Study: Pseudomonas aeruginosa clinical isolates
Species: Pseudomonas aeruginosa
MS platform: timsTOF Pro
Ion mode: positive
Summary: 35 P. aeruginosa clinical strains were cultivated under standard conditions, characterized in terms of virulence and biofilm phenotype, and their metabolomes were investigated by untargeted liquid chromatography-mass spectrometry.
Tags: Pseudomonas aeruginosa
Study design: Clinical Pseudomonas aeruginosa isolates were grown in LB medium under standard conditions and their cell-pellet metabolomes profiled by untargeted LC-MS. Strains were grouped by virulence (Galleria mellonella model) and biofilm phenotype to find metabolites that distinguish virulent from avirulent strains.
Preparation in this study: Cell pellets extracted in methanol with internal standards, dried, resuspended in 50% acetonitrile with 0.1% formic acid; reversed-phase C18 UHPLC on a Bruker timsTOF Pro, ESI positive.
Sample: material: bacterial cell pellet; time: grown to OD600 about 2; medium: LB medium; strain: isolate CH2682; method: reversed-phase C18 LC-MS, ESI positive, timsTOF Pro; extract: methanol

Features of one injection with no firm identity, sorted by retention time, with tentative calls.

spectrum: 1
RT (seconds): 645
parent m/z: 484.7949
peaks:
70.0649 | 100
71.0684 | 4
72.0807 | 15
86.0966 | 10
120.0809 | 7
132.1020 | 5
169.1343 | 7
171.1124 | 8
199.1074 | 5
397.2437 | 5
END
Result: Fragments with one fitting formula: 169.1343 C9H17N2O+, 132.1020 C6H14NO2+, 120.0809 C8H10N+, 86.0966 C5H12N+, 72.0807 C4H10N+, 70.0649 C4H8N+. Often a marker: 70.0649 (proline immonium); isomers are possible. No confident formula. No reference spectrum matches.

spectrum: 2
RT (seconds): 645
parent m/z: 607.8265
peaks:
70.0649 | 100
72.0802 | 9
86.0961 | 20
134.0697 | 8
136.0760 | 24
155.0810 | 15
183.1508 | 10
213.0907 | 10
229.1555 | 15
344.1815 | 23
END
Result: Fragments with one fitting formula: 136.0760 C8H10NO+, 86.0961 C5H12N+, 72.0802 C4H10N+, 70.0649 C4H8N+. Often a marker: 136.0760 (tyrosine immonium), 86.0961 (leucine or isoleucine immonium), 70.0649 (proline immonium); isomers are possible. No confident formula. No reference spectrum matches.

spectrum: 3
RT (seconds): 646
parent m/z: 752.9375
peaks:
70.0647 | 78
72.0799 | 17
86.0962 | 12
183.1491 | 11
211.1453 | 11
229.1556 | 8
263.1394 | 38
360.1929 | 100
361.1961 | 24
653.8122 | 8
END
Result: Fragments with one fitting formula: 86.0962 C5H12N+, 70.0647 C4H8N+. Often a marker: 70.0647 (proline immonium); isomers are possible. No confident formula. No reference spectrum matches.

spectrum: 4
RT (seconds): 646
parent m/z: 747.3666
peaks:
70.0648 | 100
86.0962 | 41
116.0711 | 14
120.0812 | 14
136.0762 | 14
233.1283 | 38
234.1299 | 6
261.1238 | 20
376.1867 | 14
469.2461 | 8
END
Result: Fragments with one fitting formula: 136.0762 C8H10NO+, 120.0812 C8H10N+, 116.0711 C5H10NO2+, 86.0962 C5H12N+, 70.0648 C4H8N+. Often a marker: 86.0962 (leucine or isoleucine immonium), 70.0648 (proline immonium); isomers are possible. Tentative formulas, best first: C36H56N2NaO13+ (90% of fragment height). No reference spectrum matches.

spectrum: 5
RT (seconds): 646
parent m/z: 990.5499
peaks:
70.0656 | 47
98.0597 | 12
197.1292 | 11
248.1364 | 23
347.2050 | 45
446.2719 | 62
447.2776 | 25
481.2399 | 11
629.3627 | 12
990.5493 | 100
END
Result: Fragments with one fitting formula: 70.0656 C4H8N+. Often a marker: 70.0656 (proline immonium); isomers are possible. No confident formula. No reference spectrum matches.

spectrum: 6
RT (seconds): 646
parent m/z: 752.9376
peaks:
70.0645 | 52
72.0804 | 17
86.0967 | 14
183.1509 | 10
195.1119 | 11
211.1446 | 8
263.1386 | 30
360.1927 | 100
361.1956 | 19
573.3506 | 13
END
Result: Fragments with one fitting formula: 86.0967 C5H12N+, 72.0804 C4H10N+. No confident formula. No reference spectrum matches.

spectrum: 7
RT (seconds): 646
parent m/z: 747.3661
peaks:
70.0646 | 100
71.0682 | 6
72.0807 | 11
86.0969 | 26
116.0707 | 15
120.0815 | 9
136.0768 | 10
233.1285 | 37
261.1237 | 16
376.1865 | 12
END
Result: Fragments with one fitting formula: 120.0815 C8H10N+, 116.0707 C5H10NO2+, 86.0969 C5H12N+, 72.0807 C4H10N+, 70.0646 C4H8N+. Often a marker: 86.0969 (leucine or isoleucine immonium), 70.0646 (proline immonium); isomers are possible. No confident formula. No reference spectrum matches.

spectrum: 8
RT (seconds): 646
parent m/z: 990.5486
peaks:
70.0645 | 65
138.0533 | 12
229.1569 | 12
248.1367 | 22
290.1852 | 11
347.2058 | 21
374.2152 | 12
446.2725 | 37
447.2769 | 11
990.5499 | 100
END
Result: Fragments with one fitting formula: 70.0645 C4H8N+. Often a marker: 70.0645 (proline immonium); isomers are possible. No confident formula. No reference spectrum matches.

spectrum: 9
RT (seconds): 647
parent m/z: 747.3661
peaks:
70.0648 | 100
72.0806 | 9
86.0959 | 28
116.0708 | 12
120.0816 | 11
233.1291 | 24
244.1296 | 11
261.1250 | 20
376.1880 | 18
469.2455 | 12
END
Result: Fragments with one fitting formula: 116.0708 C5H10NO2+, 86.0959 C5H12N+, 72.0806 C4H10N+, 70.0648 C4H8N+. Often a marker: 86.0959 (leucine or isoleucine immonium), 70.0648 (proline immonium); isomers are possible. No confident formula. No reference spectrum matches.

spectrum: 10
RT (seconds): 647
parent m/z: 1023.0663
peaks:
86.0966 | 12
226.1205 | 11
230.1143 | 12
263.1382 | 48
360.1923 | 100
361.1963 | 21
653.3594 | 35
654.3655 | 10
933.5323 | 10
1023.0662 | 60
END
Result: Fragments with one fitting formula: 86.0966 C5H12N+. No confident formula. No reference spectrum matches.

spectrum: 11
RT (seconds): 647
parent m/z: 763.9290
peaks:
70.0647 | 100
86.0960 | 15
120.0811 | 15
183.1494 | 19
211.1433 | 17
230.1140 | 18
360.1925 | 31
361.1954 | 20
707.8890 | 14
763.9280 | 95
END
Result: Fragments with one fitting formula: 120.0811 C8H10N+, 86.0960 C5H12N+, 70.0647 C4H8N+. Often a marker: 86.0960 (leucine or isoleucine immonium), 70.0647 (proline immonium); isomers are possible. No confident formula. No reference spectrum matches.

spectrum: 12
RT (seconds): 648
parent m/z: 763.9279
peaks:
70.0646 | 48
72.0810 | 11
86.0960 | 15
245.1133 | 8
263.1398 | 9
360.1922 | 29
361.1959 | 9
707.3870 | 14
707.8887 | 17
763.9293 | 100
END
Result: Fragments with one fitting formula: 86.0960 C5H12N+, 72.0810 C4H10N+, 70.0646 C4H8N+. Often a marker: 86.0960 (leucine or isoleucine immonium), 70.0646 (proline immonium); isomers are possible. No confident formula. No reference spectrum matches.

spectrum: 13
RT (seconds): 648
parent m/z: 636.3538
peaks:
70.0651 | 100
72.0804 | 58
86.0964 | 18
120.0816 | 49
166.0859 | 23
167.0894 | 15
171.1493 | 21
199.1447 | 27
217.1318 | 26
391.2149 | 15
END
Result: Fragments with one fitting formula: 171.1493 C9H19N2O+, 86.0964 C5H12N+, 72.0804 C4H10N+, 70.0651 C4H8N+. Often a marker: 86.0964 (leucine or isoleucine immonium), 70.0651 (proline immonium); isomers are possible. No confident formula. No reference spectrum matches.

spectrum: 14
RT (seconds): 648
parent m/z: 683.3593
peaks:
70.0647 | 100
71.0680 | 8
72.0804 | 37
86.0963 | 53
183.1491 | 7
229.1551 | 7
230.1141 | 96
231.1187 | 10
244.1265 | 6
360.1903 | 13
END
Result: C31H51N6O11+; most likely C31H50N6O11 as [M+H]+. No structure assigned. (p = 0.76).
Peak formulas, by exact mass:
230.1141 = C9H16N3O4+
229.1551 = C11H21N2O3+
183.1491 = C10H19N2O+
86.0963 = C5H12N+
72.0804 = C4H10N+
70.0647 = C4H8N+

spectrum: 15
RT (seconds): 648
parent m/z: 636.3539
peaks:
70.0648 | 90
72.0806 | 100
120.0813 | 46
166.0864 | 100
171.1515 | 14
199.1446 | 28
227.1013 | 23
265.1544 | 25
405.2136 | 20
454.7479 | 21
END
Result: Fragments with one fitting formula: 120.0813 C8H10N+, 72.0806 C4H10N+, 70.0648 C4H8N+. Often a marker: 120.0813 (phenylalanine immonium), 70.0648 (proline immonium); isomers are possible. No confident formula. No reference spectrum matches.
